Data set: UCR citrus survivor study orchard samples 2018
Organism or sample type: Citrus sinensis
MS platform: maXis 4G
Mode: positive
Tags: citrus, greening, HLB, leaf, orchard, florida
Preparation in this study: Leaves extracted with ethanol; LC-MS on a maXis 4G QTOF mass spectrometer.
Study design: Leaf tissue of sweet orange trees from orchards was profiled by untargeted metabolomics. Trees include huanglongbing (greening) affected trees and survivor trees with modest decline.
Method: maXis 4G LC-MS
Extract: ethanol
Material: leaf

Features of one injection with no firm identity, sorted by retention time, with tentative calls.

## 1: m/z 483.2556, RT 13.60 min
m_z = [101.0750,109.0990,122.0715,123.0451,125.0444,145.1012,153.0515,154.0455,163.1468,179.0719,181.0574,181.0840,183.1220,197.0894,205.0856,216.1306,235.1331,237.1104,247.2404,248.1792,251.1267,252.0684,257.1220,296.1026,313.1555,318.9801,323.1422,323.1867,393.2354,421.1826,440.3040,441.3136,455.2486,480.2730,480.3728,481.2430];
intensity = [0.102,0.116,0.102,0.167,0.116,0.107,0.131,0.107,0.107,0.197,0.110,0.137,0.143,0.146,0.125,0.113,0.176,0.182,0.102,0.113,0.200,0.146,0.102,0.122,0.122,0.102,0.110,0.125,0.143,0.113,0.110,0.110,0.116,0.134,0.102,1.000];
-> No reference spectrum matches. No confident formula. By mass alone: 145.1012 C11H13+, 122.0715 C6H8N3+.

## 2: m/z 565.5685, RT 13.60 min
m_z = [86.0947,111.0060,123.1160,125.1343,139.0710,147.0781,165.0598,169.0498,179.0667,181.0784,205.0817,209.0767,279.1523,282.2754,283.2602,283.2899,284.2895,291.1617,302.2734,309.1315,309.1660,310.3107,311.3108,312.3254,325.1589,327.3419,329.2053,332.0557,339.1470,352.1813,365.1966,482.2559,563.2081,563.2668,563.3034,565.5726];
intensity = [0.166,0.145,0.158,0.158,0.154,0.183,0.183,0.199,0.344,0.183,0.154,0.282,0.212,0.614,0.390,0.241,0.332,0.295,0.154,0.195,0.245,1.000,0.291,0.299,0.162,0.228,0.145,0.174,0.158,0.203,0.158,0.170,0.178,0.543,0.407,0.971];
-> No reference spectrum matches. No confident formula. By mass alone: 169.0498 C8H9O4+.

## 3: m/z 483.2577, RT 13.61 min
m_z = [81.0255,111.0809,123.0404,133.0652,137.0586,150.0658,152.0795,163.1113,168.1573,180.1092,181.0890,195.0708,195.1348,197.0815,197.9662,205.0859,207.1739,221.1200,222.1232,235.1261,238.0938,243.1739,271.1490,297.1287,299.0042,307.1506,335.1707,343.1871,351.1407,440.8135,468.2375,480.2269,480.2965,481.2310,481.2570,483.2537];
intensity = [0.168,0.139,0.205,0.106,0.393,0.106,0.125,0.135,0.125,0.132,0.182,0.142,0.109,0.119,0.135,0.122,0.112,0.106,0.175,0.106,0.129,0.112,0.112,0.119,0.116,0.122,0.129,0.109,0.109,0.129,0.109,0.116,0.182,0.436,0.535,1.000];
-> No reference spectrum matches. No confident formula. By mass alone: 150.0658 C7H8N3O+, 111.0809 C7H11O+.

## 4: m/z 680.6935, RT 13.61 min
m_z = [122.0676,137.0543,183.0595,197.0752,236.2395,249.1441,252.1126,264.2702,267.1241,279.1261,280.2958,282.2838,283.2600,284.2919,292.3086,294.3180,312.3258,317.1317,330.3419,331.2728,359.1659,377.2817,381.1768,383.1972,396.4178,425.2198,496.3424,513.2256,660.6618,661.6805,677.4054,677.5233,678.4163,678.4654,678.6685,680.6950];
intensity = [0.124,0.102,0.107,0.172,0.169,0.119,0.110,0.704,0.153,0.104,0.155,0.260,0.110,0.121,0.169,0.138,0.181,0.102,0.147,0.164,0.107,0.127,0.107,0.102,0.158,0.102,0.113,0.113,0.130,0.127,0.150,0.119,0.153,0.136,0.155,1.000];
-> Best ion formula, uncertain: C44H90NO3+.

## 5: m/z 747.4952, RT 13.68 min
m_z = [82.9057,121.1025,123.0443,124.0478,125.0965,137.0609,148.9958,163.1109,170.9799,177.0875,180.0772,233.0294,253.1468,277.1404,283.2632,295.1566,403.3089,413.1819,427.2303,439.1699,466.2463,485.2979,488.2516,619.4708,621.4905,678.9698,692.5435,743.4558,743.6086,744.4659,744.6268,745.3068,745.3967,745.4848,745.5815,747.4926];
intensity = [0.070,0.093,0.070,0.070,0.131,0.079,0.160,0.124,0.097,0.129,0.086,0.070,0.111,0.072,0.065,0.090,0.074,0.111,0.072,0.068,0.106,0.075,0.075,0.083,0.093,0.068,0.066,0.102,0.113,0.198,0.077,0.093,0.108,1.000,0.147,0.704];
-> The ion is C41H73NaO8P+. This scan alone may not settle the call.

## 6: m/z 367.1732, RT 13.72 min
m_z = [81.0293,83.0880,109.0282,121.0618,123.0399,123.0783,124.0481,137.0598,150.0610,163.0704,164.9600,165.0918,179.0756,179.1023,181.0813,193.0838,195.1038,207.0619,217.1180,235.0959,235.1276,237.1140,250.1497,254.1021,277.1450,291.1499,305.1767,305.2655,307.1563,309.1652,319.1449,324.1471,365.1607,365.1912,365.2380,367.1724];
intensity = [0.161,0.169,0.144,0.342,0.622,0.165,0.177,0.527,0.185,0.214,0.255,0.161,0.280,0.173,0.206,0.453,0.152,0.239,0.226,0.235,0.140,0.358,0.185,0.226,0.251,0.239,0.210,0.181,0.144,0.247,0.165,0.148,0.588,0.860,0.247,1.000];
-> Best ion formula, uncertain: C17H28NaO7+. The call may need more than this one scan.

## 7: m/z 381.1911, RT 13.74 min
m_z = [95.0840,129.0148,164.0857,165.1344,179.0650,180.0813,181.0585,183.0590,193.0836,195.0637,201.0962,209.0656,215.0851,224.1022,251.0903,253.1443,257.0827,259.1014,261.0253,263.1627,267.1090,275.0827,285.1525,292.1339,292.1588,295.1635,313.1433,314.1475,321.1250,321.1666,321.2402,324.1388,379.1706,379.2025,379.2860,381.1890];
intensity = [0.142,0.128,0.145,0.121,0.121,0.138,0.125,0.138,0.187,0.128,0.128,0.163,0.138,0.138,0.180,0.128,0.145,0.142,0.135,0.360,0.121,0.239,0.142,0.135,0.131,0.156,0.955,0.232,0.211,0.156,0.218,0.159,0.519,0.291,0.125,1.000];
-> Best ion formula, uncertain: C20H29O7+. Much of the strong signal is not assigned to this ion.

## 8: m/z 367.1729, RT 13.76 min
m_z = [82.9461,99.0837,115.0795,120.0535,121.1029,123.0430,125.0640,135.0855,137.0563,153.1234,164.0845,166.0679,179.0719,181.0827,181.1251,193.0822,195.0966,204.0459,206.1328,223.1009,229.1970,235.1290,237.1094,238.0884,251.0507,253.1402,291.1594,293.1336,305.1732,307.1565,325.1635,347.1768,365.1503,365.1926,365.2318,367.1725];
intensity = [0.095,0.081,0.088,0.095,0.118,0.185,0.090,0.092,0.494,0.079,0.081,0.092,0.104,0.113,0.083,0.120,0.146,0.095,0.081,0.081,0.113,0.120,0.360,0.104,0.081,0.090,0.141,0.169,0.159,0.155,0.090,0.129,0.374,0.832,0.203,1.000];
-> Best ion formula, uncertain: C17H28NaO7+. The call may need more than this one scan.

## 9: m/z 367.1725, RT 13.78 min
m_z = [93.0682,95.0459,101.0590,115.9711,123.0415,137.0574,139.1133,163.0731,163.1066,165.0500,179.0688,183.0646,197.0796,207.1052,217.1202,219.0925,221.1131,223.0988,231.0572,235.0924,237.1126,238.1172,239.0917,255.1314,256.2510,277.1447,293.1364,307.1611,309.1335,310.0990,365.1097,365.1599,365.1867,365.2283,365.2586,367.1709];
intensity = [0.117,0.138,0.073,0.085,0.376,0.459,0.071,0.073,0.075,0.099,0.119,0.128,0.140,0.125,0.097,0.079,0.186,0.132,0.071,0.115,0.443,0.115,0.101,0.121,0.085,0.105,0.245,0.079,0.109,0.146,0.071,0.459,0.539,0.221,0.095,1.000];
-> Best ion formula, uncertain: C17H28NaO7+. The call may need more than this one scan.

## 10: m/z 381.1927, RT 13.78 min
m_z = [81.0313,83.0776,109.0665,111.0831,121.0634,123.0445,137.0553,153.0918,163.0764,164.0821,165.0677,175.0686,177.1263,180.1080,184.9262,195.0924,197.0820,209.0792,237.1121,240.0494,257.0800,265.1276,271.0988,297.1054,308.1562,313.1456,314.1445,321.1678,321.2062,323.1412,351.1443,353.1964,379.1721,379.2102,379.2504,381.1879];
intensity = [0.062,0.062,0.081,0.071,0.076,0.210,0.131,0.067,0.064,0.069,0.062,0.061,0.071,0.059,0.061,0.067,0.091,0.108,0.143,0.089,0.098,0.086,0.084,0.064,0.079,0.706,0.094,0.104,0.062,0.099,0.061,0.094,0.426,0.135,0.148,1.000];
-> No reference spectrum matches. No confident formula. Mass differences fit CO to 353.1964. By mass alone: 123.0445 C7H7O2+.

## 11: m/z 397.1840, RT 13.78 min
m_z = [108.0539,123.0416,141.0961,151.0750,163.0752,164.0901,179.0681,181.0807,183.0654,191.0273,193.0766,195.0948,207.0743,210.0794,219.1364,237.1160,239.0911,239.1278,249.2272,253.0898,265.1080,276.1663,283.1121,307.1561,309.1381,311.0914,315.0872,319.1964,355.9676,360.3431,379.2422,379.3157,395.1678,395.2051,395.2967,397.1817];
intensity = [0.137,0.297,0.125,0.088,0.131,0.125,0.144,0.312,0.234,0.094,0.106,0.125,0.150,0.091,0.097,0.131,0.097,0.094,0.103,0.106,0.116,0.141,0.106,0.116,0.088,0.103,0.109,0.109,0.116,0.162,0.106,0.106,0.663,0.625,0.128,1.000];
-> Best ion formula, uncertain: C18H30NaO8+. This scan alone may not settle the call.

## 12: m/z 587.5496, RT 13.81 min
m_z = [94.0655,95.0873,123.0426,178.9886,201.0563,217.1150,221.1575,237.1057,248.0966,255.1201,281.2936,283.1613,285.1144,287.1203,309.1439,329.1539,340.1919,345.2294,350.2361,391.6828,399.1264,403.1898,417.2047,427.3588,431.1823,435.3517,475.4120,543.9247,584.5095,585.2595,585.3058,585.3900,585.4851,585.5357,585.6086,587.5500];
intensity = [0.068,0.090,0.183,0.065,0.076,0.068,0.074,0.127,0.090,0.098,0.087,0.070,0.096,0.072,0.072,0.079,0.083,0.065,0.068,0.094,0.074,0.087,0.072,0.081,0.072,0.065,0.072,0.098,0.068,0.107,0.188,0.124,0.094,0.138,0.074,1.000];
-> Best ion formula, uncertain: C36H72N2NaO2+. Another ion of the same compound would help confirm this.

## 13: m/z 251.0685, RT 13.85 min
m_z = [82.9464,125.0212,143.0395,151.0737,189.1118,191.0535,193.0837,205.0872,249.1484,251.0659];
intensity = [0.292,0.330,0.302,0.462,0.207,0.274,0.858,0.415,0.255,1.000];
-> The ion is C14H12NaO3+. Another ion of the same compound would help confirm this.

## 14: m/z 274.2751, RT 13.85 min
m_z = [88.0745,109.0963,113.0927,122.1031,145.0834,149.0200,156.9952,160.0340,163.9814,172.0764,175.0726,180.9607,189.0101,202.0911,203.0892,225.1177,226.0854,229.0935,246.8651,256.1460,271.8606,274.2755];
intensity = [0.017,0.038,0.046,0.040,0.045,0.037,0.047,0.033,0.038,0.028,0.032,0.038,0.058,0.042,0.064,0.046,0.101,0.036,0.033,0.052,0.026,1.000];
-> The ion is C16H36NO2+. This scan alone may not settle the call.

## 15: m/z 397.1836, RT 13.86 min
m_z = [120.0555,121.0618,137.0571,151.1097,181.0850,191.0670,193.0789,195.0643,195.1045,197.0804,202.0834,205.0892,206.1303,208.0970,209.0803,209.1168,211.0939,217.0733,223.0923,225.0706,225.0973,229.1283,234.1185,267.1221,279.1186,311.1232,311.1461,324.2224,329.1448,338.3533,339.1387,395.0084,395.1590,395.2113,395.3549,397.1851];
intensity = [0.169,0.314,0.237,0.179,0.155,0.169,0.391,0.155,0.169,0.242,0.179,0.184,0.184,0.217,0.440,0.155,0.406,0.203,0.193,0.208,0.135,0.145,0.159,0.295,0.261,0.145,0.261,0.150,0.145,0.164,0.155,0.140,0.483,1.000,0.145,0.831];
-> Best ion formula, uncertain: C18H30NaO8+. This scan alone may not settle the call.

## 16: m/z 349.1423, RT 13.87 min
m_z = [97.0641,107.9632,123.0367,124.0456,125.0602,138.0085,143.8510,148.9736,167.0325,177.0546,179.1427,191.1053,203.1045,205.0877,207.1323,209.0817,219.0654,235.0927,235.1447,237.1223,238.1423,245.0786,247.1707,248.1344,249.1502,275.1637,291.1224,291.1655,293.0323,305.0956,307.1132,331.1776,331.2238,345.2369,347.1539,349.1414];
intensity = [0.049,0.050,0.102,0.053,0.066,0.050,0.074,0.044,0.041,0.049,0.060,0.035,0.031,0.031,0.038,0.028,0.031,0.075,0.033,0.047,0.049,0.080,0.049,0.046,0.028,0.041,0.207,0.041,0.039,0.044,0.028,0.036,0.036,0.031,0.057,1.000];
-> Best ion formula, uncertain: C20H22NaO4+. Another ion of the same compound would help confirm this.
